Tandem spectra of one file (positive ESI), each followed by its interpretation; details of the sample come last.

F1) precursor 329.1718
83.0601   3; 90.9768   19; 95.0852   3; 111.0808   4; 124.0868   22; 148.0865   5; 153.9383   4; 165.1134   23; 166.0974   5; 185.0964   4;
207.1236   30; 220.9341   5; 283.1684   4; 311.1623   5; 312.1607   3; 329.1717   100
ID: Best ion formula, uncertain: C18H26NaO4+. This scan alone may not settle the call. tR 7.1 min.

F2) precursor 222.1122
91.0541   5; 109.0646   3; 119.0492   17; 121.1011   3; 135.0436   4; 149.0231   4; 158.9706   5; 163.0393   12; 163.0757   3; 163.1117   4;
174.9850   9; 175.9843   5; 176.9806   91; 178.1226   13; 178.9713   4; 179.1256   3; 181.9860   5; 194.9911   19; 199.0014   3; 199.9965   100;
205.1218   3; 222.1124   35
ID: Best ion formula, uncertain: C12H16NO3+. This scan alone may not settle the call. Some main peaks are unassigned, so the spectrum may be mixed. tR 7.1 min.

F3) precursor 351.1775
87.0440   7 <C4H7O2+>; 90.9768   12; 95.0851   7 <C7H11+>; 101.0598   100 <C5H9O2+>; 107.0850   7 <C8H11+>; 121.1013   9 <C9H13+>; 123.0804   7 <C8H11O+>; 133.1015   7 <C10H13+>; 145.1010   10 <C11H13+>; 173.1326   8 <C13H17+>;
185.1325   10 <C14H17+>; 187.1111   8 <C13H15O+>; 226.9616   28; 286.9315   26; 287.1634   21 <C18H23O3+ loss of CH2O2 + H2O>; 311.0549   28; 317.1742   7; 329.0648   8; 333.1687   19 <C19H25O5+ loss of H2O>; 335.1512   14;
335.1852   17; 351.1784   58 <C19H27O6+ precursor>
ID: Best ion formula, uncertain: C19H27O6+. This scan alone may not settle the call. tR 7.1 min.

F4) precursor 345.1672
95.0850   5 <C7H11+>; 105.8714   4; 109.0648   5 <C7H9O+>; 109.1009   6 <C8H13+>; 159.1172   6 <C12H15+>; 177.9816   4; 192.1415   4; 197.1895   4; 241.1243   5; 241.1569   4 <C15H22NaO+>;
267.1364   5 <C16H20NaO2+ loss of C2H6O3>; 267.1801   4; 299.1621   6 <C17H24NaO3+ loss of CH2O2>; 305.1360   6 <C15H22NaO5+ loss of C3H4>; 313.1399   5 <C17H22NaO4+ loss of CH4O>; 327.1596   7; 345.1675   100 <C18H26NaO5+ precursor>
ID: C18H26NaO5+; most likely C18H26O5 as [M+Na]+. No structure assigned. tR 7.1 min.
Chance of each structure for C18H26O5 [M+Na]+: Zeranol, CC1CCCC(O)CCCCCc2cc(O)cc(O)c2C(=O)O1: 0.26; not listed: 0.74

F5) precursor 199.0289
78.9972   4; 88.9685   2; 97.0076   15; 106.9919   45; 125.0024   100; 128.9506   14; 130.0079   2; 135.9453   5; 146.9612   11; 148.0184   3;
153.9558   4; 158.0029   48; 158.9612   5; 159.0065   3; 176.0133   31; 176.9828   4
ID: Likely inorganic or metal-containing ion. This scan alone may not settle the call. tR 7.1 min.

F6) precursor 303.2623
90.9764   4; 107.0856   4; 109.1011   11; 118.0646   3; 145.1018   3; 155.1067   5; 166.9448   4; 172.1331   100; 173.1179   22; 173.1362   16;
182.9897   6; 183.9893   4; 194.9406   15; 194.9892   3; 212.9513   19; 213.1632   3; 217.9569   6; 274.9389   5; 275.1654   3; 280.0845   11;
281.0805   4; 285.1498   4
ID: Unknown. tR 7.1 min.

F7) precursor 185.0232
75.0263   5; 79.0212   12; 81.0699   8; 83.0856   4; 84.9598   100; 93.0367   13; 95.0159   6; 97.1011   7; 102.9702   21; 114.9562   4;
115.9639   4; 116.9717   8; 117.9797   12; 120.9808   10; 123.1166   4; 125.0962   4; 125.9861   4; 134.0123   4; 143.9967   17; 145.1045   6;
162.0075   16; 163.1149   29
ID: Probably not a sample metabolite as such: calcium adduct ion, CaC5H9N2O3+. This scan alone may not settle the call. tR 7.1 min.

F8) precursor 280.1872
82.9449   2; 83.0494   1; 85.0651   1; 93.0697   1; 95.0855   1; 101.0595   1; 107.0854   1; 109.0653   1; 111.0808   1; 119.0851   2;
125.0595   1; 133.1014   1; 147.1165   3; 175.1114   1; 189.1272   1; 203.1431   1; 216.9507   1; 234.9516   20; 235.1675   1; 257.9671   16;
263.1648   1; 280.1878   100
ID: Likely inorganic or metal-containing ion. tR 7.1 min.

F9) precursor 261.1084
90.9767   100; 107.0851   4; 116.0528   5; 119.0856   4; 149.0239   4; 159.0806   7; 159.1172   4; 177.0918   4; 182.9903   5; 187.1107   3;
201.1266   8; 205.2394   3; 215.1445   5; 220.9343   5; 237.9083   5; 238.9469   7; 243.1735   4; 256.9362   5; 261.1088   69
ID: Likely inorganic or metal-containing ion. tR 7.2 min.

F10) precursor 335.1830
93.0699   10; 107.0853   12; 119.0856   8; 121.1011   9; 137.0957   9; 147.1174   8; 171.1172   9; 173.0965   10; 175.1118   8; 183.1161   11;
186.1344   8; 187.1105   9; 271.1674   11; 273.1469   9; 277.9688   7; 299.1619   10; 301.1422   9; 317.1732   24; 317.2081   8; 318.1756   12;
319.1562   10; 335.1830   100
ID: Neutral losses: H2O to 317.1732, 2 H2O to 299.1619, CH2O2 + H2O to 271.1674. Small ions: 171.1172 C13H15+, 147.1174 C11H15+, 121.1011 C9H13+, 119.0856 C9H11+, 107.0853 C8H11+, 93.0699 C7H9+. tR 7.2 min.

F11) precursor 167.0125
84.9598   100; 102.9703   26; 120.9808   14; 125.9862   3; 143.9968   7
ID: Likely inorganic or metal-containing ion. tR 7.2 min.

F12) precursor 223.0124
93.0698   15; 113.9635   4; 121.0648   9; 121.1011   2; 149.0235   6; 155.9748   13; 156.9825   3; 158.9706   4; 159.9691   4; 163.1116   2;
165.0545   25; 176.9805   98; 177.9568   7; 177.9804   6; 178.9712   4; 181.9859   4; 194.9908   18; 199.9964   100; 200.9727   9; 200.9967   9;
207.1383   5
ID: Likely metal adduct ion. tR 7.2 min.

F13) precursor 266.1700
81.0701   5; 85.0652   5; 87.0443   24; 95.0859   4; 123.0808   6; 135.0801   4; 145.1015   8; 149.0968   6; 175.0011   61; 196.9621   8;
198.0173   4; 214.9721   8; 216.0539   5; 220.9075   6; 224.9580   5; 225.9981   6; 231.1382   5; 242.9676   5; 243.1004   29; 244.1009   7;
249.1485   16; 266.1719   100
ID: Small ions: 145.1015 C11H13+, 95.0859 C7H11+, 87.0443 C4H7O2+, 85.0652 C5H9O+, 81.0701 C6H9+. tR 7.2 min.

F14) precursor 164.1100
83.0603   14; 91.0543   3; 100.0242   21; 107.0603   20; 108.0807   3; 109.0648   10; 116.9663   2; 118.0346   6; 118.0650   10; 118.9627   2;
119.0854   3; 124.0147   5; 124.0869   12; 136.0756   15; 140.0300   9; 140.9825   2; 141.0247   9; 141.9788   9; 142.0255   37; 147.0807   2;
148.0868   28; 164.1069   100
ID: Unassigned. tR 7.3 min.

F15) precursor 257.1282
83.0493   3; 95.0854   4; 140.0681   17; 162.8784   4; 187.8706   3; 200.0938   15 <C12H12N2O+•>; 201.1380   5 <C13H17N2+ loss of C2O2>; 212.1071   16 <C14H14NO+ loss of CH3NO>; 228.0893   31 <C13H12N2O2+•>; 229.0969   25 <C13H13N2O2+ loss of C2H4>;
229.1333   49 <C14H17N2O+ loss of CO>; 230.1009   4; 230.1377   5; 234.9516   100; 235.0924   4; 242.1053   41 <C14H14N2O2+•>; 243.1089   13; 257.1283   77 <C15H17N2O2+ precursor>
ID: The ion is C15H17N2O2+. tR 7.3 min.

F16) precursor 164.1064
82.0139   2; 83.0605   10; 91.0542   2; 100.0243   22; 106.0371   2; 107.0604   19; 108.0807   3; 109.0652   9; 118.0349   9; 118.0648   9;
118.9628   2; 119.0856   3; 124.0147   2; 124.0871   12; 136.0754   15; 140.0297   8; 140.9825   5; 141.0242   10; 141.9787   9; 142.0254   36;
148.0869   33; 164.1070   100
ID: C10H14NO+; most likely C10H13NO as [M+H]+. No structure assigned. tR 7.4 min.

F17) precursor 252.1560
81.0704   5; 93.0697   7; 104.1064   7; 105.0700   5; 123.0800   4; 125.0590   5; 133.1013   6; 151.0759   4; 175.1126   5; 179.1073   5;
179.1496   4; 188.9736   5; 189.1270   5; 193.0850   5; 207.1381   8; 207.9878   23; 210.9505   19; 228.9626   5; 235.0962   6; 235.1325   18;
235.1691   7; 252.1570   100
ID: The ion is C12H23NNaO3+. This ion alone may not settle the call. tR 7.4 min.

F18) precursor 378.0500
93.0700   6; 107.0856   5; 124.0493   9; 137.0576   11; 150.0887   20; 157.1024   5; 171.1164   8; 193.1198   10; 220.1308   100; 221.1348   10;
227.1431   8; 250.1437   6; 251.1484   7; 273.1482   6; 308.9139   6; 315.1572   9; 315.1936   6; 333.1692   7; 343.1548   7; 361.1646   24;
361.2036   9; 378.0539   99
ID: Small ions: 171.1164 C13H15+, 107.0856 C8H11+, 93.0700 C7H9+. tR 7.4 min.

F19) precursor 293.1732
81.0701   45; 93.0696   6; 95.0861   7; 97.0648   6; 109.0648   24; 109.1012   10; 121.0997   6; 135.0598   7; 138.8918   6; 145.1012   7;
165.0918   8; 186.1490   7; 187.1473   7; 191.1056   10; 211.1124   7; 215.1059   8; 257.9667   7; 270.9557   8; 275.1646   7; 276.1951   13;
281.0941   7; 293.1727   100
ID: Candidate ion formulas, none certain: C17H25O4+ 0.54. If right, neutral C17H24O4, [M+H]+. Under C17H25O4+: main product ions: 275.1646 C17H23O3+, 215.1059 C14H15O2+, 211.1124 C15H15O+, 187.1473 C14H19+, 165.0918 C10H13O2+, 145.1012 C11H13+, 109.1012 C8H13+, 109.0648 C7H9O+, 97.0648 C6H9O+, 95.0861 C7H11+, 93.0696 C7H9+, 81.0701 C6H9+. tR 7.4 min.

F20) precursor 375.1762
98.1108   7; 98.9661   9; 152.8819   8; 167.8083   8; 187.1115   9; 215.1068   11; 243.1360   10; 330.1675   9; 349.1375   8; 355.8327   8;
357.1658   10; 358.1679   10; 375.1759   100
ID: Best ion formula, uncertain: C19H28NaO6+. This scan alone may not settle the call. tR 7.4 min.

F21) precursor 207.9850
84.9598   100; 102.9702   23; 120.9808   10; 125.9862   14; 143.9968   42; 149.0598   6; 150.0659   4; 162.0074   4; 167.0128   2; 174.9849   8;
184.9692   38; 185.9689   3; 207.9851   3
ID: Likely inorganic or metal-containing ion. tR 7.4 min.

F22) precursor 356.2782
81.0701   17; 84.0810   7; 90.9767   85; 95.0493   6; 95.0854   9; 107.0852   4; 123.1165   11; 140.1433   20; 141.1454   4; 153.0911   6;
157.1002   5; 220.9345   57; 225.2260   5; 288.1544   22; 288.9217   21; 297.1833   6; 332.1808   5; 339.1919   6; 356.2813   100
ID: The ion is C20H38NO4+. This scan alone may not settle the call. Some main peaks are unassigned, so the spectrum may be mixed. tR 7.4 min.

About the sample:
Source given for the study: environmental samples
MS platform: Q Exactive
Preparation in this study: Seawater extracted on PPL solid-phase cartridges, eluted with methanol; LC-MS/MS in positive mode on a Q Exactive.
Material: seawater dissolved organic matter
Extract: PPL solid-phase extraction
Method: positive mode
Title: Marine DOM Hawaii K-Bay Survey
Tags: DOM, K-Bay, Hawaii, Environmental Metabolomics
